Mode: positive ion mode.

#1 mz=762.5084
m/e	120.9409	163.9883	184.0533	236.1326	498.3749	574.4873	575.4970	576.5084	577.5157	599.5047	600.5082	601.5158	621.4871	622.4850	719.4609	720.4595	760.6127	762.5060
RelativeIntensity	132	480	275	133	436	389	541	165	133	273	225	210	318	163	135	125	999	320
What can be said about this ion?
Best ion formula, uncertain: C43H73NO8P+. Eluted at 381 s.

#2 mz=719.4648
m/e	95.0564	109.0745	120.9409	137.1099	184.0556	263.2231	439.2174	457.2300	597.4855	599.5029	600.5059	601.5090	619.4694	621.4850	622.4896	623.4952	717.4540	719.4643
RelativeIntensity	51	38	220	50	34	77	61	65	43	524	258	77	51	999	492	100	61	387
annotation	-	-	-	-	-	C14H31O4+	-	C21H39NaO7P+	C37H66NaO4+	C37H68NaO4+	-	-	-	C39H66NaO4+	-	-	-	C39H69NaO8P+ (precursor)
Identity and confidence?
A weak lead: PA 36:4, C39H69O8P, [M+Na]+. Eluted at 383 s.

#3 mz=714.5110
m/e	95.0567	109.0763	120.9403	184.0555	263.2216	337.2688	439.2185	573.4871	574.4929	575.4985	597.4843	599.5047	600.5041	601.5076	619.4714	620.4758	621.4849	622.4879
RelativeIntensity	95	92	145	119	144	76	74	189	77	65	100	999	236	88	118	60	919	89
annotation	-	-	-	-	C14H31O4+	-	-	C37H65O4+	-	-	-	-	-	-	C34H68O7P+	-	C34H70O7P+	-
Best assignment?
Best ion formula, uncertain: C39H73NO8P+. This scan alone may not settle the call. Eluted at 384 s.

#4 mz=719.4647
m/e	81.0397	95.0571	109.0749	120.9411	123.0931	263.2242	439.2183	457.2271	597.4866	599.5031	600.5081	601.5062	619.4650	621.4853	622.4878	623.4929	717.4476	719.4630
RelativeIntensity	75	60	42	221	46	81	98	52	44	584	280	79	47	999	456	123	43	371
annotation	-	-	-	-	-	-	-	-	C37H66NaO4+	C37H68NaO4+	-	-	-	C39H66NaO4+	-	-	-	C39H69NaO8P+ (precursor)
Identity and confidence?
A weak lead: PA 36:4, C39H69O8P, [M+Na]+. Eluted at 385 s.

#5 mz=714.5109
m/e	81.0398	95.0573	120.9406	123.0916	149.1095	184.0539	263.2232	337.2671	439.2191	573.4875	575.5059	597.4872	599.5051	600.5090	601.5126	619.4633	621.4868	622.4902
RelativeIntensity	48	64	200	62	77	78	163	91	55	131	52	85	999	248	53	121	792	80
annotation	-	-	-	-	-	-	C17H29NO+•	-	-	C37H65O4+	C37H67O4+	-	-	-	-	-	C34H70O7P+	-
Best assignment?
A weak lead: PE 34:3, C39H72NO8P, [M+H]+. This scan alone may not settle the call. Eluted at 386 s.

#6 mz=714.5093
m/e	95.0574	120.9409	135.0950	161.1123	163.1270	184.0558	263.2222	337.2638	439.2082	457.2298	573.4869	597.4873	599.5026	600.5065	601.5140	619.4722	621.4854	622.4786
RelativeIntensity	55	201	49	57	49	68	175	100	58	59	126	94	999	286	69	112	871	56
annotation	-	-	-	-	-	-	C14H31O4+	-	-	-	C37H65O4+	-	-	-	-	-	C34H70O7P+	C33H69NO7P+
What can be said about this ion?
Probably PE 34:3, C39H72NO8P, as [M+H]+. This scan alone may not settle the call. Eluted at 387 s.

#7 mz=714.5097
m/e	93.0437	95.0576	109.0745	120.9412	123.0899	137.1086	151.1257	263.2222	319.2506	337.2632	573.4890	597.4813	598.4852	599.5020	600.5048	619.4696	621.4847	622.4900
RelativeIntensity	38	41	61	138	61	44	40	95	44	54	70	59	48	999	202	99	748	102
annotation	-	-	-	-	-	-	-	C14H31O4+	-	-	C37H65O4+	-	C38H64NO4+	-	-	C34H68O7P+	C34H70O7P+	-
What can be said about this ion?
Probably PE 34:3, C39H72NO8P, as [M+H]+. This scan alone may not settle the call. Eluted at 389 s.

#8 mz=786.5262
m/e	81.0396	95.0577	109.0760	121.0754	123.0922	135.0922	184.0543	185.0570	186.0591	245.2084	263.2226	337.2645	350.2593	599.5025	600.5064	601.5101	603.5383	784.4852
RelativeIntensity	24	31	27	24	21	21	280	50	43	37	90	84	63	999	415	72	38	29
annotation	-	-	-	-	-	-	-	-	-	-	C14H31O4+	-	-	-	-	-	-	-
Annotation?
Best ion formula, uncertain: C40H78NNaO10P+. Another ion of the same compound would help confirm this. Eluted at 389 s.

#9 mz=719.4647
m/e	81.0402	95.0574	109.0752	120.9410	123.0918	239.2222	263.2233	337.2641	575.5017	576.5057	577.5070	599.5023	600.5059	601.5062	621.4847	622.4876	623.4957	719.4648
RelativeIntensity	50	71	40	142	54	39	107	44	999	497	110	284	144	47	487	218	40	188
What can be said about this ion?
Ion formula C39H69NaO8P+; adduct and structure open. This scan alone may not settle the call. Eluted at 405 s.

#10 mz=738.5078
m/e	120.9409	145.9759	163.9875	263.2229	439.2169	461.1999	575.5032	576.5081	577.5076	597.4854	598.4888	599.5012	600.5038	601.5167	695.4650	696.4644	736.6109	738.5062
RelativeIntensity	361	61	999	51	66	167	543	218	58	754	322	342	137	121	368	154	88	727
annotation	-	-	-	C14H31O4+	-	-	-	-	-	-	-	C37H68NaO4+	-	C37H70NaO4+	C37H69NaO8P+	-	-	C39H74NNaO8P+ (precursor)
What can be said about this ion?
Probably PE 34:2, C39H74NO8P, as [M+Na]+. Another ion of the same compound would help confirm this. Eluted at 407 s.

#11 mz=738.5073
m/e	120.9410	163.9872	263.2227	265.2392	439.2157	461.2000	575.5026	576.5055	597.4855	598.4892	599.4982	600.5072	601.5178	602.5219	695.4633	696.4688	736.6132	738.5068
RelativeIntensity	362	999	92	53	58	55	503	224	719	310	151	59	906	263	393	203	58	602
annotation	-	-	C14H31O4+	-	-	-	-	-	-	-	C37H68NaO4+	-	C37H70NaO4+	-	C37H69NaO8P+	-	-	C39H74NNaO8P+ (precursor)
Best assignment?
Probably PE 34:2, C39H74NO8P, as [M+Na]+. Another ion of the same compound would help confirm this. Eluted at 410 s.

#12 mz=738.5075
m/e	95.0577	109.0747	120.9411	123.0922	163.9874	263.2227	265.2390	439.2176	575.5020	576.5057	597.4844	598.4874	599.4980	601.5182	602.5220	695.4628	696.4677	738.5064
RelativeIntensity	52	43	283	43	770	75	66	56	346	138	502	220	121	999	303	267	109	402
annotation	-	-	-	-	-	C14H31O4+	-	-	-	-	C37H66NaO4+	-	C37H68NaO4+	C37H70NaO4+	-	C37H69NaO8P+	-	C39H74NNaO8P+ (precursor)
Annotation?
Probably PE 34:2, C39H74NO8P, as [M+Na]+. Another ion of the same compound would help confirm this. Eluted at 411 s.

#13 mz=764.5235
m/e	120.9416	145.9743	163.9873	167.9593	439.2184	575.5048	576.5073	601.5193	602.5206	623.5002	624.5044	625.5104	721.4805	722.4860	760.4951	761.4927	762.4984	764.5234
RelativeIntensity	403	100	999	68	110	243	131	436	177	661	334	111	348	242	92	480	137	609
annotation	-	-	-	-	-	C37H67O4+	-	-	-	C39H68NaO4+	-	-	C39H71NaO8P+	C39H72NaO8P+•	-	-	-	C41H76NNaO8P+ (precursor)
What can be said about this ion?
Probably PE 36:3, C41H76NO8P, as [M+Na]+. Another ion of the same compound would help confirm this. Eluted at 413 s.

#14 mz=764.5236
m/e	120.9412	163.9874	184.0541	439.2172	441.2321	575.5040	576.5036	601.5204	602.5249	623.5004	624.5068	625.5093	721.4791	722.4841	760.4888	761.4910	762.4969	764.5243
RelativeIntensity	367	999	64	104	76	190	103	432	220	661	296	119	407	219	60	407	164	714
annotation	-	-	-	-	-	-	-	C39H69O4+	-	C39H68NaO4+	-	-	C39H71NaO8P+	C39H72NaO8P+•	-	-	-	C41H76NNaO8P+ (precursor)
Which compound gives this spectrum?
Probably PE 36:3, C41H76NO8P, as [M+Na]+. Another ion of the same compound would help confirm this. Eluted at 414 s.

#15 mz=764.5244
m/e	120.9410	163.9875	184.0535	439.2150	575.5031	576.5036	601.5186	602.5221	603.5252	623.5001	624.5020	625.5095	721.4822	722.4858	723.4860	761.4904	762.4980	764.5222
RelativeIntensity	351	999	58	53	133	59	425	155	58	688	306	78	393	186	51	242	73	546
annotation	-	-	-	-	-	-	-	-	-	C39H68NaO4+	-	-	-	-	-	-	-	C41H76NNaO8P+ (precursor)
Identity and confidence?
Best ion formula, uncertain: C41H76NNaO8P+. Another ion of the same compound would help confirm this. Eluted at 419 s.

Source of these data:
Acquired on: impact HD
Run type: pooled QC
Project: Mount Pisgah Mushrooms 2019 Samples
